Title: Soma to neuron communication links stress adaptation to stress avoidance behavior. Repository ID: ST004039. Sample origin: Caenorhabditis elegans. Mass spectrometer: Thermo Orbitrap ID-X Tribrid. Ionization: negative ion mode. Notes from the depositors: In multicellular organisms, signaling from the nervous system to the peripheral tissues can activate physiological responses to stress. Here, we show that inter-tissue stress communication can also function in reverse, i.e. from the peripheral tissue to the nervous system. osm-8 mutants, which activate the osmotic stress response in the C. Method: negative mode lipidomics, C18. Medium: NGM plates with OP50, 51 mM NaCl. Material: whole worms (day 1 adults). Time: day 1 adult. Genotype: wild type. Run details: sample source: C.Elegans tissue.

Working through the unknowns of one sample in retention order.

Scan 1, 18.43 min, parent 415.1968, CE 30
{"ions": [[59.014, 100, "C2H3O2-"], [87.009, 27, "C3H3O3-"], [143.071, 22, "C7H11O3-"], [148.950, 19], [278.694, 17]]}
Annotation: Ion formula probably C20H31O9-. The spectrum may be mixed.

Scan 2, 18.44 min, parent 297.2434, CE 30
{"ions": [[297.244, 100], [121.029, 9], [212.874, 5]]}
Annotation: Composition C18H33O3-; not identified further. This scan alone may not settle the call.

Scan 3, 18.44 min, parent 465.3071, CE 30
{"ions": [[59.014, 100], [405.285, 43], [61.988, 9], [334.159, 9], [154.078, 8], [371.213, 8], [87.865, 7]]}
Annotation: Candidate ion formulas, none certain: C23H45O9- 0.56. If right, neutral C23H46O9, [M-H]-. Under C23H45O9-: main product ions: 405.285 C21H41O7-, 59.014 C2H3O2-.

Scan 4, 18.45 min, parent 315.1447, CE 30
{"ions": [[59.014, 100, "C2H3O2-"], [315.142, 23, "precursor"], [216.968, 20], [87.008, 18, "C3H3O3-"], [257.247, 17], [86.003, 16], [174.872, 16], [190.816, 15], [121.870, 15], [310.115, 14]]}
Annotation: Composition C15H23O7-; not identified further. This scan alone may not settle the call.

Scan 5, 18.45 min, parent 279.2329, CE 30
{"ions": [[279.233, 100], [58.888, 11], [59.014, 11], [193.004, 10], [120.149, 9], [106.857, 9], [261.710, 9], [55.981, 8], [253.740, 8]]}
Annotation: Ion formula probably C18H31O2-. This ion alone may not settle the call.

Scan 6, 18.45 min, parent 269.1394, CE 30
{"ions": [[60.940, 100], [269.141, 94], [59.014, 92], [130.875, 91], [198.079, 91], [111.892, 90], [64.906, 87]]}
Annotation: Ion formula probably C14H21O5-. This scan alone may not settle the call. The spectrum may be mixed.

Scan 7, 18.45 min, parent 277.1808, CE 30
{"ions": [[277.182, 100, "precursor"], [59.014, 65, "C2H3O2-"], [68.895, 20], [124.962, 20], [195.154, 19]]}
Annotation: C17H25O3-; most likely C17H26O3 as [M-H]-. No structure assigned. The spectrum may be mixed.

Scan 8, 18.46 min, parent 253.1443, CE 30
{"ions": [[209.155, 100, "C13H21O2-"], [103.949, 19], [253.144, 19, "precursor"], [191.999, 17]]}
Annotation: C14H21O4-; most likely C14H22O4 as [M-H]-. No structure assigned. The spectrum may be mixed.
Possible structures for C14H22O4 [M-H]- (probability): C=C1C(=O)OC(CCCCCCCC)C1C(=O)O (26%); 4-methyl-2-octyl-5-oxo-2H-furan-3-carboxylic acid, CCCCCCCCC1OC(=O)C(C)=C1C(=O)O (4%); none of these (70%)

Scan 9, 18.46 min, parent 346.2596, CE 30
{"ions": [[59.014, 100, "C2H3O2-"], [52.180, 14], [50.441, 13]]}
Annotation: Composition C18H36NO5-; not identified further. This scan alone may not settle the call.

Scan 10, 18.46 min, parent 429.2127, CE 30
{"ions": [[59.014, 100, "C2H3O2-"], [369.283, 43], [95.505, 26], [143.071, 25, "C7H11O3-"], [75.321, 21]]}
Annotation: Ion formula probably C21H33O9-. This ion alone may not settle the call. The spectrum may be mixed.

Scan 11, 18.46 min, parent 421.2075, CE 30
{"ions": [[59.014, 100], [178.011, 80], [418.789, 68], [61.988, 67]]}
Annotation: Ion formula probably C19H33O10-.

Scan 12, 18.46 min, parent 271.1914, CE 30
{"ions": [[271.192, 100, "precursor"], [87.009, 96, "C3H3O3-"], [227.129, 78, "C12H19O4-"], [213.150, 65, "C12H21O3-"], [238.868, 61], [57.035, 53, "C3H5O-"], [170.143, 52], [148.144, 51], [188.985, 46]]}
Annotation: Ion formula probably C15H27O4-. The spectrum may be mixed.

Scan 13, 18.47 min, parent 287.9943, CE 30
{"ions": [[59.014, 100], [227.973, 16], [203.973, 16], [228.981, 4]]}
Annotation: Neutral losses: C2H4O2 to 227.973. Candidate ion formulas, none certain: C8H8N3O5P2- 0.32; C6H11NO8PS- 0.13.

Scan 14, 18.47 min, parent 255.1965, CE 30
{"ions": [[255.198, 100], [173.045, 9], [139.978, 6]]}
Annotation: Ion formula probably C15H27O3-. This scan alone may not settle the call. The spectrum may be mixed.

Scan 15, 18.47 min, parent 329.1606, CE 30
{"ions": [[59.014, 100, "C2H3O2-"], [329.162, 49, "precursor"], [143.072, 47, "C7H11O3-"], [87.009, 36, "C3H3O3-"], [261.705, 23]]}
Annotation: Ion formula probably C16H25O7-. This scan alone may not settle the call. The spectrum may be mixed.

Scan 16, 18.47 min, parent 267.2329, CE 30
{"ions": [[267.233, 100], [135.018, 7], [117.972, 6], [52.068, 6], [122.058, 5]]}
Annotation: Ion formula probably C17H31O2-. Possibly formed in the source.

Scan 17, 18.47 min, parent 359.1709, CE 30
{"ions": [[59.014, 100, "C2H3O2-"], [189.224, 15], [320.294, 14], [87.009, 14, "C3H3O3-"], [105.105, 13]]}
Annotation: Ion formula probably C17H27O8-.

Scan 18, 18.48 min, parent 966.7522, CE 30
{"ions": [[267.233, 100, "C17H31O2-"], [966.753, 89, "precursor"], [281.249, 61, "C18H33O2-"], [279.234, 58, "C18H31O2-"], [255.234, 25, "C16H31O2-"], [269.248, 20, "C17H33O2-"], [295.264, 10, "C19H35O2-"], [415.945, 7], [562.170, 7], [159.918, 7]]}
Annotation: Ion formula probably C56H105NO9P-.

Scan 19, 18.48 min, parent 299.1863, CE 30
{"ions": [[217.004, 100], [59.014, 93, "C2H3O2-"], [113.061, 33, "C6H9O2-"], [87.009, 27, "C3H3O3-"], [188.896, 24], [207.183, 22]]}
Annotation: Composition C16H27O5-; not identified further. This ion alone may not settle the call. The spectrum may be mixed.

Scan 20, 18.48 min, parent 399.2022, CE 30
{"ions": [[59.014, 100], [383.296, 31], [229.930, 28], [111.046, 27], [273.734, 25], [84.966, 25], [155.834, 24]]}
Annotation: Ion formula probably C20H31O8-. This scan alone may not settle the call. Some main peaks are unassigned, so the spectrum may be mixed. The spectrum may be mixed.

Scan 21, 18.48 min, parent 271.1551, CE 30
{"ions": [[59.014, 100, "C2H3O2-"], [57.035, 76, "C3H5O-"], [271.155, 64, "precursor"], [65.920, 63], [199.091, 59]]}
Annotation: Ion formula probably C14H23O5-. The spectrum may be mixed.

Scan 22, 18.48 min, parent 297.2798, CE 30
{"ions": [[297.281, 100, "precursor"], [59.014, 23, "C2H3O2-"], [119.845, 18]]}
Annotation: Ion formula probably C19H37O2-. This scan alone may not settle the call. The spectrum may be mixed.

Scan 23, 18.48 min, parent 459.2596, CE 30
{"ions": [[59.014, 100, "C2H3O2-"], [113.061, 35, "C6H9O2-"], [213.766, 30], [357.337, 28]]}
Annotation: Ion formula probably C23H39O9-. The spectrum may be mixed.

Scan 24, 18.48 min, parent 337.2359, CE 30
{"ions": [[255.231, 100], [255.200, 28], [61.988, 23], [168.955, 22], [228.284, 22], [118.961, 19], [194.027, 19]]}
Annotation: Ion formula probably C18H34NaO4-. This ion alone may not settle the call. Some main peaks are unassigned, so the spectrum may be mixed.

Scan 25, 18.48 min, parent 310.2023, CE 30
{"ions": [[98.025, 100, "C4H4NO2-"], [167.359, 33], [154.745, 32], [104.458, 31]]}
Annotation: Ion formula probably C17H28NO4-. This scan alone may not settle the call.

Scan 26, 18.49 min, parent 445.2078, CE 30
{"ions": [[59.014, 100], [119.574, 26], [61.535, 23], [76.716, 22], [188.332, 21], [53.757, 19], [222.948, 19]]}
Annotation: Ion formula probably C21H33O10-. This scan alone may not settle the call. Some main peaks are unassigned, so the spectrum may be mixed. The spectrum may be mixed.

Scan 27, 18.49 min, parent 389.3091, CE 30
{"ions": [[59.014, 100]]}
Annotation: Candidate ion formulas, none certain: C22H45O3S- 0.62. If right, neutral C22H46O3S, [M-H]-.

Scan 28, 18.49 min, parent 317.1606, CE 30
{"ions": [[59.014, 100, "C2H3O2-"], [99.045, 64, "C5H7O2-"], [87.009, 39, "C3H3O3-"], [317.161, 37, "precursor"], [234.978, 33], [235.973, 24], [57.035, 22, "C3H5O-"], [113.061, 21, "C6H9O2-"], [224.245, 14], [64.950, 14]]}
Annotation: Ion formula probably C15H25O7-.

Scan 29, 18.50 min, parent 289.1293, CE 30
{"ions": [[59.014, 100, "C2H3O2-"], [228.975, 12], [60.017, 12], [204.975, 11], [289.132, 6, "precursor"], [97.066, 6, "C6H9O-"], [186.965, 6], [87.009, 4, "C3H3O3-"]]}
Annotation: Ion formula probably C13H21O7-. This scan alone may not settle the call. The spectrum may be mixed.
